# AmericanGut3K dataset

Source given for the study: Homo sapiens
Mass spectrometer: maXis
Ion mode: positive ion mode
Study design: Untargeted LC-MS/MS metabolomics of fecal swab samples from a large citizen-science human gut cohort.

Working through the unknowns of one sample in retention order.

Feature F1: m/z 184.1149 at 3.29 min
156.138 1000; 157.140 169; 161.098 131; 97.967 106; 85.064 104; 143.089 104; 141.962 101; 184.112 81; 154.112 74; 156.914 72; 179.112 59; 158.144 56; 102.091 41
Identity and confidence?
Likely inorganic or metal-containing ion. A better scan would help confirm this.

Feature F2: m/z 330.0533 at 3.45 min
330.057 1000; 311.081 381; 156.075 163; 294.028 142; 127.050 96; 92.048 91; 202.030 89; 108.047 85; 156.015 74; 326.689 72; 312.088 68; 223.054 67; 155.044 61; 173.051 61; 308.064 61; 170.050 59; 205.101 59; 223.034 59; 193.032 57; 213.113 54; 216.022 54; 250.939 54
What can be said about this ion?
Small ions: 127.050 C5H7N2O2+.

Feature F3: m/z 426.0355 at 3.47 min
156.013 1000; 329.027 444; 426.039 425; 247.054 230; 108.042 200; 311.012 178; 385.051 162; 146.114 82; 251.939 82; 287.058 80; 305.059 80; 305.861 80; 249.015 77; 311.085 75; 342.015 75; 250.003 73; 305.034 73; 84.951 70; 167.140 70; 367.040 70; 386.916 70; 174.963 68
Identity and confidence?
Likely formula C15H15N5O4S3 ([M+H]+, ion C15H16N5O4S3+). A better scan would help confirm this.
Structure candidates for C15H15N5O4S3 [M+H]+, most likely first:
- Cc1nnc(NS(=O)(=O)c2ccc(NS(=O)(=O)c3ccc(N)cc3)cc2)s1 (in silico) 0.16
- something else 0.84
Fragment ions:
- 426.039: C15H16N5O4S3+ (precursor)
- 342.015: C11H12N5O2S3+ (loss of C4H4O2)
- 329.027: C15H11N3O2S2+•
- 311.012: C10H9N5O3S2+•
- 305.059: C14H13N2O4S+
- 305.034: C12H9N4O4S+
- 287.058: C13H11N4O2S+
- 247.054: C12H11N2O2S+
- 174.963: C4H3N2O2S2+

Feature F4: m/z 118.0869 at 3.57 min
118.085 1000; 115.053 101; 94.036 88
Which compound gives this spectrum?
Best ion formula, uncertain: C5H12NO2+. A better scan would help confirm this.

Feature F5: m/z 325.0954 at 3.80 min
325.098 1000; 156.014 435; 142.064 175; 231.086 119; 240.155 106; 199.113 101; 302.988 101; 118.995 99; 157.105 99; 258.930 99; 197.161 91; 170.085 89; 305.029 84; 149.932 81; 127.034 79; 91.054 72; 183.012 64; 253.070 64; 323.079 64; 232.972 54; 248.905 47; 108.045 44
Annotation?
Best ion formula, uncertain: C13H17N4O4S+. A better scan would help confirm this.

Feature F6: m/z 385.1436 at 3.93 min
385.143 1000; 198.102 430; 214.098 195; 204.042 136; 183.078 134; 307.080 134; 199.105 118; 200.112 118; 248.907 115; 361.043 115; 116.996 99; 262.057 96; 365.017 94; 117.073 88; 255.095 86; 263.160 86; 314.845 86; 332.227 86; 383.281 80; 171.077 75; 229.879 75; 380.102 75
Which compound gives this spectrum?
Best ion formula, uncertain: C18H21N6O2S+. A better scan would help confirm this.

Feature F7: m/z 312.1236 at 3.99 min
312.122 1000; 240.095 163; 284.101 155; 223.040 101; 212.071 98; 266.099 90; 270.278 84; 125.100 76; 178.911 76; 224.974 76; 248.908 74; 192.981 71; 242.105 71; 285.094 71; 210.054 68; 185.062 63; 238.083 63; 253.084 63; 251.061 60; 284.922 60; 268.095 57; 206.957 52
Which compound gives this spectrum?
Best ion formula, uncertain: C18H18NO4+. A better scan would help confirm this.

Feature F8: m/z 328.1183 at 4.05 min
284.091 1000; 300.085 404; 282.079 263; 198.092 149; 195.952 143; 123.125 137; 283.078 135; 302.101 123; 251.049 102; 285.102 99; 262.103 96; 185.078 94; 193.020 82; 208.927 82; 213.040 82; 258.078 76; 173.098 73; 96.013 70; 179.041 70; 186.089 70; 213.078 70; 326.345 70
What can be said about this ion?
Best ion formula, uncertain: C18H18NO5+. A better scan would help confirm this.
Fragment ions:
- 302.101: C16H16NO5+ (loss of C2H2)
- 300.085: C16H14NO5+ (loss of C2H4)
- 284.091: C16H14NO4+ (loss of C2H4O)
- 198.092: C13H12NO+

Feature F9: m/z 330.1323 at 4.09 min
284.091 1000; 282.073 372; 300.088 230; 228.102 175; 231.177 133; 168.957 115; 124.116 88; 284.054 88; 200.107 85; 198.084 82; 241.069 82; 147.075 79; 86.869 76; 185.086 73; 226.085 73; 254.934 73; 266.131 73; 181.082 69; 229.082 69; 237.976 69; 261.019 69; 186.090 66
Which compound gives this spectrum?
Best ion formula, uncertain: C18H20NO5+.
Structure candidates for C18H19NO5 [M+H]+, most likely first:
- Melicopicine, COc1c(OC)c(OC)c2c(c1OC)c(=O)c1ccccc1n2C 0.25
- something else 0.75
Fragment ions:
- 284.091: C16H14NO4+ (loss of C2H6O)
- 228.102: C14H14NO2+
- 226.085: C14H12NO2+
- 200.107: C13H14NO+

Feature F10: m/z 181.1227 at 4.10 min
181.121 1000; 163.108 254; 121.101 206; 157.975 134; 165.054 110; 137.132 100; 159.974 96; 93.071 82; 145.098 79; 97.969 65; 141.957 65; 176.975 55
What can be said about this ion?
Ion formula C11H17O2+; adduct and structure open.

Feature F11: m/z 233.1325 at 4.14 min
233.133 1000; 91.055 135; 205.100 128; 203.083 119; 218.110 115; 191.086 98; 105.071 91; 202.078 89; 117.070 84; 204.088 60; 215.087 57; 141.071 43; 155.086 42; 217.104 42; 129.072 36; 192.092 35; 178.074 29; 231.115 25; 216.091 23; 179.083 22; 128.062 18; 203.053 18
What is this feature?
Ion formula C18H17+; adduct and structure open.

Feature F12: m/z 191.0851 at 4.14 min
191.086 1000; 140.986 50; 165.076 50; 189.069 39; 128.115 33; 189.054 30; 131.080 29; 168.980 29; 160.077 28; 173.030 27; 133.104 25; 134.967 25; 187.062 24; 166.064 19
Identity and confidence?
Best ion formula, uncertain: C15H11+. A better scan would help confirm this.

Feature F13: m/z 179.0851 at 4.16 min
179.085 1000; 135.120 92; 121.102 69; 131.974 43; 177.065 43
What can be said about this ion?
Best ion formula, uncertain: C14H11+.

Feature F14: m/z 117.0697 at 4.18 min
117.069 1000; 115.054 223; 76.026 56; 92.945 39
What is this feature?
Ion formula C9H9+; adduct and structure open.

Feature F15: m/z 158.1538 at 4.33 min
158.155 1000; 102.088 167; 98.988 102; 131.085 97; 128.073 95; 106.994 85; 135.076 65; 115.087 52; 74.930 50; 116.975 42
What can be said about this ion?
Best ion formula, uncertain: C9H20NO+.

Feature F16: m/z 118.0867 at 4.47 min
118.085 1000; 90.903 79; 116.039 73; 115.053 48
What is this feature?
Best ion formula, uncertain: C5H12NO2+.

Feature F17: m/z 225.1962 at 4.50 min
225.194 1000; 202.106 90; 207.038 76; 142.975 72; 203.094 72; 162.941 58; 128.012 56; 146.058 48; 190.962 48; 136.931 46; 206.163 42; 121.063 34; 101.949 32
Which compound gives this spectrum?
Best ion formula, uncertain: C13H25N2O+. A better scan would help confirm this.

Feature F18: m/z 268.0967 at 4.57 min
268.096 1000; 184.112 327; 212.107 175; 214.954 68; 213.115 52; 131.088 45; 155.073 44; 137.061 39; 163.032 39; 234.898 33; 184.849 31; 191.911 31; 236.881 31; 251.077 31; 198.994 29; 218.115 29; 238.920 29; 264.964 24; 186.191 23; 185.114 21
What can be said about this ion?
Ion formula C16H14NO3+; adduct and structure open.
Structure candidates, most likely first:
- Coumarin 343, O=C(O)c1cc2cc3c4c(c2oc1=O)CCCN4CCC3 as [M+H-H2O]+ 0.30
- Cc1cc2oc(=O)ccc2c2c(=O)c3c([nH]c12)CCC3 as [M+H]+ 0.04
- something else 0.66
Fragment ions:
- 268.096: C16H14NO3+ (precursor)
- 212.107: C14H14NO+ (loss of C2O2)
- 184.112: C13H14N+ (loss of C3O3)
- 155.073: C11H9N+•

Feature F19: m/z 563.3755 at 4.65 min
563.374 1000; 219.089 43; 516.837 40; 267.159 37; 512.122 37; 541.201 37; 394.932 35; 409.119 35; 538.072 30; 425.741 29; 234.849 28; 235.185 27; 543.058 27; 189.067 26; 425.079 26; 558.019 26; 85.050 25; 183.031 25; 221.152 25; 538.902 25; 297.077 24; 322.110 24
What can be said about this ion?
Best ion formula, uncertain: C27H56NaO10+. This ion alone may not settle the call.

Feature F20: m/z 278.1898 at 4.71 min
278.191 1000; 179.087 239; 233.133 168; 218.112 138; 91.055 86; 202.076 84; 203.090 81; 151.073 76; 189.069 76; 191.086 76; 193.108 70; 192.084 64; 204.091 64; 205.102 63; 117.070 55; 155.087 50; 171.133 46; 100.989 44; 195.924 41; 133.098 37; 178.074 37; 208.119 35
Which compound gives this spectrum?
Ion formula C20H24N+; adduct and structure open.

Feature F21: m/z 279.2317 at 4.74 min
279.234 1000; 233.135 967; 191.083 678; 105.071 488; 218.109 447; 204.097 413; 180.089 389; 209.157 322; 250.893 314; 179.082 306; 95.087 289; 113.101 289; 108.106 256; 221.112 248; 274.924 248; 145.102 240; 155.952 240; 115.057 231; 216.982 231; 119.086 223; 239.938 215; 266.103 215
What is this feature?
Small ions: 119.086 C9H11+.

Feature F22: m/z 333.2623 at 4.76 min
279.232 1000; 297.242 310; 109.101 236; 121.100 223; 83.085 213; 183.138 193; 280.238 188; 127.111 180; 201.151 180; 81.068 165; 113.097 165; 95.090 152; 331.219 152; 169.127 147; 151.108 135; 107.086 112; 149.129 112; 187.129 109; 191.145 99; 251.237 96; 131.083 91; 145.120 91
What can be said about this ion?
Likely formula C18H36O5 ([M+H]+, ion C18H37O5+). A better scan would help confirm this.
Fragment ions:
- 297.242: C18H33O3+ (loss of 2 H2O)
- 279.232: C18H31O2+ (loss of 3 H2O)
- 251.237: C17H31O+ (loss of CH6O4)
- 183.138: C11H19O2+
- 127.111: C8H15O+
- 113.097: C7H13O+
- 109.101: C8H13+
- 107.086: C8H11+
- 83.085: C6H11+
